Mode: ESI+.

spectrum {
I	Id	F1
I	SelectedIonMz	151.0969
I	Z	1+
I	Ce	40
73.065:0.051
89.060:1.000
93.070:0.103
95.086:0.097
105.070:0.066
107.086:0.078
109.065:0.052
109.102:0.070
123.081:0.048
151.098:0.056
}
Tentatively Triethylene glycol, OCCOCCOCCO or a related isomer (C6H14O4, [M+H]+). tR 19.7 min.
Peak formulas, by exact mass: 73.065 = C4H9O+; 89.060 = C4H9O2+; 151.098 = C6H15O4+ precursor
Candidates for C6H14O4 [M+H]+, with the chance of each: Triethylene glycol, OCCOCCOCCO: 46%; not listed: 54%

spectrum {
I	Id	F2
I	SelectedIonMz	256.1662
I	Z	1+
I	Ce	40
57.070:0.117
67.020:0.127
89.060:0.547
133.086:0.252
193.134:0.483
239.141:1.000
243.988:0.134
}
Low-mass fragments fit 133.086 C6H13O3+, 89.060 C4H9O2+, 57.070 C4H9+. Often a marker: 133.086 (polyethylene glycol unit), 89.060 (polyethylene glycol unit); isomers are possible. The spectrum may be mixed. tR 19.7 min.

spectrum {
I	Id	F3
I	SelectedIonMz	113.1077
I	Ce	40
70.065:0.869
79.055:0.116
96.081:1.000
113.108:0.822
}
Likely formula C6H12N2 ([M+H]+, ion C6H13N2+). tR 19.7 min.
Peak formulas, by exact mass: 70.065 = C4H8N+; 96.081 = C6H10N+; 113.108 = C6H13N2+ precursor

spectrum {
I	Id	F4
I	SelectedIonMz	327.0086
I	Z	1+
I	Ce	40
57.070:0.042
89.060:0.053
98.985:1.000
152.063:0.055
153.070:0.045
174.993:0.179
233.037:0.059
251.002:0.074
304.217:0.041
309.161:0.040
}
Best ion formula, uncertain: C9H19Cl3O4P+. Likely class: Organic phosphoric acids and derivatives. tR 19.7 min.
Peak formulas, by exact mass: 57.070 = C4H9+
Candidates for C9H18Cl3O4P [M+H]+, with the chance of each: Tris(1-chloro-2-propyl)phosphate, CC(CCl)OP(=O)(OC(C)CCl)OC(C)CCl: 30%; Tris(2-chloropropyl) phosphate, CC(Cl)COP(=O)(OCC(C)Cl)OCC(C)Cl: 4%; not listed: 66%

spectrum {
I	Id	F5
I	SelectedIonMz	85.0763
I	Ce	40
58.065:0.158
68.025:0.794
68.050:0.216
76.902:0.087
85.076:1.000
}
Ion formula C4H9N2+; adduct and structure open. This scan alone may not settle the call. tR 19.7 min.

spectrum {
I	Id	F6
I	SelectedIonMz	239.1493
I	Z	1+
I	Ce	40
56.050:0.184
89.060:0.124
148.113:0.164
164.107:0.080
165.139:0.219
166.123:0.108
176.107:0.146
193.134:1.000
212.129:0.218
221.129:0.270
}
Low-mass fragments fit 166.123 C10H16NO+, 165.139 C10H17N2+, 164.107 C10H14NO+, 89.060 C4H9O2+, 56.050 C3H6N+. The spectrum may be mixed. tR 19.7 min.

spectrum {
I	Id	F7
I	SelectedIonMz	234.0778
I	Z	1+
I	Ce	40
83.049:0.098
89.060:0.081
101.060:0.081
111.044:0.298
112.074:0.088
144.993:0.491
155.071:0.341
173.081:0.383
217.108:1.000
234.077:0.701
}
Best ion formula, uncertain: C7H17NNaO4S+. The spectrum may be mixed. tR 19.7 min.

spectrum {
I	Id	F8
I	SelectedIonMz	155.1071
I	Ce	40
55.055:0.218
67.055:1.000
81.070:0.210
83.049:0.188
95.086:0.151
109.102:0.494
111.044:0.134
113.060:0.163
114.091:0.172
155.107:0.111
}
Likely formula C9H14O2 ([M+H]+, ion C9H15O2+). tR 19.7 min.
Peak formulas, by exact mass: 55.055 = C4H7+; 67.055 = C5H7+; 81.070 = C6H9+; 83.049 = C5H7O+; 95.086 = C7H11+; 109.102 = C8H13+; 111.044 = C6H7O2+; 113.060 = C6H9O2+; 155.107 = C9H15O2+ precursor

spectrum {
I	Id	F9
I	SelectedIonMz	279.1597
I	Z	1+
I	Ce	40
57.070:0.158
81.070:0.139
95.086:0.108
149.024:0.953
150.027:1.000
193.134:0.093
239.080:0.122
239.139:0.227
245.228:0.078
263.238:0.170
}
Ion formula C16H23O4+; adduct and structure open. Much of the strong signal is not assigned to this ion. tR 19.7 min.

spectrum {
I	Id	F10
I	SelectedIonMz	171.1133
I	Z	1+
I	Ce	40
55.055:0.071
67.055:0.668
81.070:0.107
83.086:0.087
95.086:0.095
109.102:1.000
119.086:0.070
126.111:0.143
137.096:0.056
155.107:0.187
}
Ion formula C8H15N2O2+; adduct and structure open. tR 19.7 min.

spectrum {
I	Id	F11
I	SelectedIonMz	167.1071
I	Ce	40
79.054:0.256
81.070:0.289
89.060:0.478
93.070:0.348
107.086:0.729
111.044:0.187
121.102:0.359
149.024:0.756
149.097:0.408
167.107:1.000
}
Likely formula C10H14O2 ([M+H]+, ion C10H15O2+). tR 19.7 min.
Peak formulas, by exact mass: 79.054 = C6H7+; 81.070 = C6H9+; 93.070 = C7H9+; 107.086 = C8H11+; 111.044 = C6H7O2+; 121.102 = C9H13+; 149.097 = C10H13O+; 167.107 = C10H15O2+ precursor

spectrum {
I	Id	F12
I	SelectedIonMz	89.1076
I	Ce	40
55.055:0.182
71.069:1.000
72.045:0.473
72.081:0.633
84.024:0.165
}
Likely formula C4H12N2 ([M+H]+, ion C4H13N2+). The spectrum may be mixed. tR 19.7 min.

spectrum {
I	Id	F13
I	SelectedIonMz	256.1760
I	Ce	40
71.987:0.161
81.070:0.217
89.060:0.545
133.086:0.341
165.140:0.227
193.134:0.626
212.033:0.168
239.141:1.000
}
Ion formula C10H26NO6+; adduct and structure open. This scan alone may not settle the call. The spectrum may be mixed. tR 19.7 min.

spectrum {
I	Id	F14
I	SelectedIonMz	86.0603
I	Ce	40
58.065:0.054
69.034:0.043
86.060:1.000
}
Likely formula C4H7NO ([M+H]+, ion C4H8NO+). tR 19.7 min.
Peak formulas, by exact mass: 58.065 = C3H8N+; 69.034 = C4H5O+; 86.060 = C4H8NO+ precursor
Candidates for C4H7NO [M+H]+, with the chance of each: Methacrylamide, C=C(C)C(N)=O: 16%; 2-methyl-2H-oxet-3-amine, CC1OC=C1N: 10%; 3-aminobut-3-en-2-one, C=C(N)C(C)=O: 6%; 2H-oxet-3-ylmethanamine, NCC1=COC1: 5%; 2-(aminomethyl)prop-2-enal, C=C(C=O)CN: 5%; not listed: 58%

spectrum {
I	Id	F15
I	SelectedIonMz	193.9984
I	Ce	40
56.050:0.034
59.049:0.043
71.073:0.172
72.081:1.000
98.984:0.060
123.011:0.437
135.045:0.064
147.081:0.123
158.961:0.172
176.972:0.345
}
Likely formula CH6O6P2 ([M+NH4]+, ion CH10NO6P2+). The spectrum may be mixed. tR 19.7 min.

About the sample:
Acquired on: Thermo Q Exactive HF-X Orbitrap
Run type: pooled QC
Method: positive ion data-dependent MS/MS
Sample: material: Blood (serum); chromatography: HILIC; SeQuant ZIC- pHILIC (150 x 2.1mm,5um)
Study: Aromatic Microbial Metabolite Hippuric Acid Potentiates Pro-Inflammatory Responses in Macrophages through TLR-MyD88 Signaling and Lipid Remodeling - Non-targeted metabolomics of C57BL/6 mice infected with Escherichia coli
